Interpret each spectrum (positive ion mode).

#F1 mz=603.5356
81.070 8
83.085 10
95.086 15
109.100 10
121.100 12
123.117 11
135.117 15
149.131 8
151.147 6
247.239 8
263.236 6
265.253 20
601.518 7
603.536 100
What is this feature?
Tentative composition C39H71O4+. The call may need more than this one scan. (p = 0.60). Eluted at 10.0 min.
Peak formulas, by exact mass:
- 603.536 C39H71O4+ (precursor)
- 265.253 C18H33O+
- 263.236 C18H31O+
- 149.131 C11H17+
- 135.117 C10H15+
- 123.117 C9H15+
- 109.100 C8H13+
- 95.086 C7H11+
- 83.085 C6H11+
- 81.070 C6H9+

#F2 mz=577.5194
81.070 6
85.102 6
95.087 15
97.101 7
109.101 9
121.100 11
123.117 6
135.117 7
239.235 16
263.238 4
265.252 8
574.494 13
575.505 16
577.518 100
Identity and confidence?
Ion formula C37H69O4+; adduct and structure open. Eluted at 10.0 min.

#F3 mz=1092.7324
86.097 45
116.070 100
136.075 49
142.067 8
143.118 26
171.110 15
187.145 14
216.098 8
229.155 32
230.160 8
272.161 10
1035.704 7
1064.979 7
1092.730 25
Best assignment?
Small ions: 116.070 C5H10NO2+, 86.097 C5H12N+. Possible markers: 86.097 (leucine or isoleucine immonium). Formula: undetermined. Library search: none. Eluted at 5.4 min.

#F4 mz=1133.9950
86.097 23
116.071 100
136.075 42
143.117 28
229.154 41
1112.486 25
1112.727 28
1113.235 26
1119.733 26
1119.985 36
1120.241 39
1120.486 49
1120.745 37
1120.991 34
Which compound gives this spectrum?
Small ions: 116.071 C5H10NO2+, 86.097 C5H12N+. Possible markers: 86.097 (leucine or isoleucine immonium). Formula: undetermined. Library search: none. Eluted at 5.1 min.

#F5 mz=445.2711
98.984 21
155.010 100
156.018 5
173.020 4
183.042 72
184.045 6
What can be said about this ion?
Tentative composition C23H42O6P+. Another ion of the same compound would help confirm this. (p = 0.71). Eluted at 7.5 min.
Peak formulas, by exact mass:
- 183.042 C5H12O5P+
- 155.010 C3H8O5P+
- 98.984 H4O4P+

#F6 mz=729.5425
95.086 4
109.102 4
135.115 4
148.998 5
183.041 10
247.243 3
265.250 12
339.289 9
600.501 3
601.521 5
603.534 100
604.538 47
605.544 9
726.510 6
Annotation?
Ion C41H78O8P+, likely [M+H]+ of C41H77O8P; structure open. Class: Glycerophospholipids. (p = 0.92). Eluted at 9.4 min.
Peak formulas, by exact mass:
- 603.534 C39H71O4+ (loss of C2H7O4P)
- 601.521 C39H69O4+ (loss of C2H9O4P)
- 339.289 C21H39O3+
- 183.041 C5H12O5P+
Structure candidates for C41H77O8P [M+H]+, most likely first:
- CCCCCCCCC=CCCCCCCCC(=O)OCC(COP(=O)(O)OCC)OC(=O)CCCCCCCC=CCCCCCCCC: 30%
- CCCCCCCCC=CCCCCCCCC(=O)OCC(COP(=O)(OC)OC)OC(=O)CCCCCCCC=CCCCCCCCC: 7%
- CCCCCCCC=CCCCCCCCC(=O)OCC(COP(=O)(O)OCC)OC(=O)CCCCCCCC=CCCCCCCCCC: 5%
- not listed: 58%

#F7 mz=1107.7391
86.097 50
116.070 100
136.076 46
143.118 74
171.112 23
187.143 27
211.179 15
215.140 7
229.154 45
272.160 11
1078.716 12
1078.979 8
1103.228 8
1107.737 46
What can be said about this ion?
Small ions: 143.118 C7H15N2O+, 136.076 C8H10NO+, 116.070 C5H10NO2+, 86.097 C5H12N+. Possible markers: 136.076 (tyrosine immonium), 86.097 (leucine or isoleucine immonium). Formula: undetermined. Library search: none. Eluted at 5.3 min.

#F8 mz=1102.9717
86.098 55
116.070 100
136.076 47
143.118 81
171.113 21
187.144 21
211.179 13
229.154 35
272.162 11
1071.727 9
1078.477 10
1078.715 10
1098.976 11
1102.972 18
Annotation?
Small ions: 143.118 C7H15N2O+, 116.070 C5H10NO2+. Formula: undetermined. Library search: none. Eluted at 5.3 min.

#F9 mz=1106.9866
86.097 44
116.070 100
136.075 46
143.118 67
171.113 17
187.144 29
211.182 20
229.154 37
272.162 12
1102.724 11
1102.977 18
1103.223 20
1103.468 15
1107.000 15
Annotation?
Small ions: 116.070 C5H10NO2+, 86.097 C5H12N+. Possible markers: 86.097 (leucine or isoleucine immonium). Formula: undetermined. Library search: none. Eluted at 5.3 min.

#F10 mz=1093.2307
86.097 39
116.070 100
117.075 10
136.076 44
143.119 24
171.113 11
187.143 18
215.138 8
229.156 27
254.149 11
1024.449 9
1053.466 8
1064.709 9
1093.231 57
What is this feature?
Small ions: 136.076 C8H10NO+, 116.070 C5H10NO2+. Possible markers: 136.076 (tyrosine immonium). Formula: undetermined. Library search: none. Eluted at 5.2 min.

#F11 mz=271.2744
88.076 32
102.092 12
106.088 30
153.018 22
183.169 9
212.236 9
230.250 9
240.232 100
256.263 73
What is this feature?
Mass differences fit CH5N to 240.232. Tentative formulas, best first: C16H35N2O+ 0.66. The first would be C16H34N2O as [M+H]+. Assuming C16H35N2O+: main product ions: 240.232 C15H30NO+, 212.236 C14H30N+, 102.092 C5H12NO+, 88.076 C4H10NO+. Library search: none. Eluted at 5.7 min.

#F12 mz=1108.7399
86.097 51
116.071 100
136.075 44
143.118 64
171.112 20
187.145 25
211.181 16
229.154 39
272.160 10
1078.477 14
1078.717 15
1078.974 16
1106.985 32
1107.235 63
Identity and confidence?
Small ions: 116.071 C5H10NO2+, 86.097 C5H12N+. Possible markers: 86.097 (leucine or isoleucine immonium). Formula: undetermined. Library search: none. Eluted at 5.3 min.

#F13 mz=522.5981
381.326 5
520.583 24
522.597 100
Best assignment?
Tentative composition C36H76N+. Eluted at 10.1 min.

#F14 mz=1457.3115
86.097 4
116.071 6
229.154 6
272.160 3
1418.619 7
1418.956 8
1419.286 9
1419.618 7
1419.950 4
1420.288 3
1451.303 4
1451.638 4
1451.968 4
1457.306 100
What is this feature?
Small ions: 116.071 C5H10NO2+, 86.097 C5H12N+. Possible markers: 86.097 (leucine or isoleucine immonium). Formula: undetermined. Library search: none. Eluted at 5.3 min.

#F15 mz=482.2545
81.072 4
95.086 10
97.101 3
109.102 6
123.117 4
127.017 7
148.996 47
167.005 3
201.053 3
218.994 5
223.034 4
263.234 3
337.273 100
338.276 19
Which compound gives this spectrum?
Small ions: 109.102 C8H13+, 95.086 C7H11+. Formula: undetermined. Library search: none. Eluted at 7.5 min.

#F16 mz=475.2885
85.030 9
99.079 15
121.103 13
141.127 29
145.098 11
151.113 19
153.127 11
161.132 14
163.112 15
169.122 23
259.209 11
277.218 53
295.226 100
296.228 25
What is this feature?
Mass differences fit C6H12O6 to 295.226. Small ions: 163.112 C11H15O+, 161.132 C12H17+. Formula: undetermined. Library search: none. Eluted at 5.1 min.

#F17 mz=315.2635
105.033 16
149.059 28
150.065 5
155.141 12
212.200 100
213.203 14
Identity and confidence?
Tentatively 2-[3-(decanoylamino)propyl-dimethylazaniumyl]acetate, CCCCCCCCCC(=O)NCCC[N+](C)(C)CC(=O)[O-] (C17H34N2O3, [M+H]+). (p = 0.51). Eluted at 5.0 min.
Peak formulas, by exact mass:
- 212.200 C13H26NO+ (loss of C4H9NO2)
- 149.059 C9H9O2+ (loss of C8H26N2O)
- 105.033 C7H5O+
Structure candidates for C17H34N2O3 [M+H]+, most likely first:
- 2-[3-(decanoylamino)propyl-dimethylazaniumyl]acetate, CCCCCCCCCC(=O)NCCC[N+](C)(C)CC(=O)[O-]: 51%
- not listed: 49%

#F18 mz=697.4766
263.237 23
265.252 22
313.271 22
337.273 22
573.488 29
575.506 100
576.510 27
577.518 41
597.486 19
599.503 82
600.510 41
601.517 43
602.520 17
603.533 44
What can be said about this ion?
Ion C39H70O8P+, likely [M+H]+ of C39H69O8P; structure open. This scan alone may not settle the call. (p = 0.73). Eluted at 10.1 min.
Peak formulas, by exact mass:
- 601.517 C39H69O4+ (loss of HO4P)
- 600.510 C39H68O4+•
- 599.503 C39H67O4+ (loss of H3PO4)
- 597.486 C39H65O4+ (loss of H5O4P)
- 577.518 C37H69O4+ (loss of C2HO4P)
- 575.506 C37H67O4+ (loss of C2H3O4P)
- 573.488 C37H65O4+ (loss of C2H5O4P)
- 337.273 C21H37O3+
- 265.252 C18H33O+
- 263.237 C18H31O+

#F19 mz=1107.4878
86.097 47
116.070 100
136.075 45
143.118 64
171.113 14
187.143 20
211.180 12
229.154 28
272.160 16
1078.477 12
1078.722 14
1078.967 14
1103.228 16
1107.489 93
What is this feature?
Small ions: 143.118 C7H15N2O+, 116.070 C5H10NO2+, 86.097 C5H12N+. Possible markers: 86.097 (leucine or isoleucine immonium). Formula: undetermined. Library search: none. Eluted at 5.3 min.

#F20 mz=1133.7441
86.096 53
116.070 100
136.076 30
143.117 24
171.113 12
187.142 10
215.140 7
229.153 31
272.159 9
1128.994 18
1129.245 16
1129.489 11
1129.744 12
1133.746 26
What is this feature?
Small ions: 116.070 C5H10NO2+, 86.096 C5H12N+. Possible markers: 86.096 (leucine or isoleucine immonium). Formula: undetermined. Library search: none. Eluted at 5.2 min.

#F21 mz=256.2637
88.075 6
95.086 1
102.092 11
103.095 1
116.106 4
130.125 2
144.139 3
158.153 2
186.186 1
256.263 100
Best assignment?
Ion formula C16H34NO+; adduct and structure open. This scan alone may not settle the call. Eluted at 8.3 min.

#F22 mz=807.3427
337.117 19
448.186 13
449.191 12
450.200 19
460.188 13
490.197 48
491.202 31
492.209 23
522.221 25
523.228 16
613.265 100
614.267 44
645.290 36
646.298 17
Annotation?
[M+H]+ of C41H50N4O13; a weak lead is C=CC1=C(C)C(Cc2[nH]c(C3c4[nH]c(Cc5[nH]c(C=O)c(C)c5CCOC5OC(CO)C(O)C(O)C5O)c(C)c4C(=O)C3C(=O)OC)c(CCC(=O)O)c2C)NC1=O or something close to it. Class: Tetrapyrroles and derivatives. (p = 0.50). Eluted at 4.8 min.
Peak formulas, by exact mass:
- 523.228 C25H35N2O10+
- 522.221 C28H32N3O7+
- 492.209 C21H34NO12+
- 491.202 C24H31N2O9+
- 490.197 C27H28N3O6+
- 460.188 C26H26N3O5+
- 449.191 C22H29N2O8+
- 448.186 C25H26N3O5+
- 337.117 C19H17N2O4+
Structure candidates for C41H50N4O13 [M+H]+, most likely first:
- C=CC1=C(C)C(Cc2[nH]c(C3c4[nH]c(Cc5[nH]c(C=O)c(C)c5CCOC5OC(CO)C(O)C(O)C5O)c(C)c4C(=O)C3C(=O)OC)c(CCC(=O)O)c2C)NC1=O: 50%
- not listed: 50%

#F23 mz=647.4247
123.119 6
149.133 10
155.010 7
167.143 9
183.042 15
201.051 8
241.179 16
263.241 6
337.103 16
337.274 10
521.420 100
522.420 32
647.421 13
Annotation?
Ion C34H64O9P+, likely [M+H]+ of C34H63O9P; structure open. (p = 0.75). Eluted at 9.1 min.
Peak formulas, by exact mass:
- 647.421 C34H64O9P+ (precursor)
- 522.420 C32H59O3P+•
- 521.420 C32H57O5+ (loss of C2H7O4P)
- 337.274 C21H37O3+
- 241.179 C14H25O3+
- 183.042 C5H12O5P+
- 167.143 C11H19O+
- 155.010 C3H8O5P+
- 149.133 C11H17+
Structure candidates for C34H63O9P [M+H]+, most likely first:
- CCCCCC=CCC=CCCCCCCCC(=O)OC(COC(=O)CCCCCCCCCCO)COP(=O)(O)OCC (in silico): 11%
- CCCCCC=CCC=CCCCCCCCC(=O)OCC(COP(=O)(O)OCC)OC(=O)CCCCCCCCCCO (in silico): 5%
- not listed: 84%

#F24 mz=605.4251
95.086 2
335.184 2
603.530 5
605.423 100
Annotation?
Tentative composition C30H62NaO10+. Another ion of the same compound would help confirm this. Eluted at 7.8 min.

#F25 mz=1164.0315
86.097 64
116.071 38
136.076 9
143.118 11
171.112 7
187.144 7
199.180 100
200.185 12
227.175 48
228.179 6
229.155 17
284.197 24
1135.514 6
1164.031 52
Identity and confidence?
Small ions: 143.118 C7H15N2O+, 136.076 C8H10NO+, 116.071 C5H10NO2+, 86.097 C5H12N+. Possible markers: 86.097 (leucine or isoleucine immonium). Formula: undetermined. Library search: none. Eluted at 5.4 min.

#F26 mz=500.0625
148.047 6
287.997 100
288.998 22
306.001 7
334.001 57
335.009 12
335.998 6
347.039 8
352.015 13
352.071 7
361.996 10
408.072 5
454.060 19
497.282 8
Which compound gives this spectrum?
Tentative composition C23H18NO10S+. (p = 0.61). Eluted at 4.9 min.
Peak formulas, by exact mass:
- 454.060 C22H16NO8S+ (loss of CH2O2)
- 408.072 C21H14NO8+ (loss of C2H4O2S)
- 361.996 C15H8NO8S+ (loss of C8H10O2)
- 347.039 C16H11O9+ (loss of C7H7NOS)
- 335.009 C14H9NO7S+•
- 334.001 C14H8NO7S+ (loss of C9H10O3)

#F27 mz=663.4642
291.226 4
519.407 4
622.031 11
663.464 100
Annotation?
Tentative composition C33H68NaO11+. Another ion of the same compound would help confirm this. Eluted at 8.1 min.

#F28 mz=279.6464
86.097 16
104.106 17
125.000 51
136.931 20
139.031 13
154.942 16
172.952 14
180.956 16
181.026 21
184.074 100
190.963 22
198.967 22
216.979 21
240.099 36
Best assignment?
Formula: undetermined. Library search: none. Eluted at 6.7 min.

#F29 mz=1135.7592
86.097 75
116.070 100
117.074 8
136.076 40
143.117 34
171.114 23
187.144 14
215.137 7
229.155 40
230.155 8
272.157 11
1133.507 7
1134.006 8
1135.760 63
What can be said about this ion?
Small ions: 136.076 C8H10NO+, 86.097 C5H12N+. Possible markers: 136.076 (tyrosine immonium), 86.097 (leucine or isoleucine immonium). Formula: undetermined. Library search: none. Eluted at 5.3 min.

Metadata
Source given for the study: food metagenome
Acquired on: maXis
Preparation in this study: Standard ethanol extraction; C18 reversed-phase UHPLC; Bruker maXis Impact Q-TOF, positive polarity LC-MS/MS.
Extract: ethanol
Method: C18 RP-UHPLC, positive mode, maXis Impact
Material: tomato
Treatment: raw
Dataset: GFOP - Food - Plate12 fruit vegetable
Keywords: Global FoodOmics, food, fruit, vegetable, GFOP, metabolome
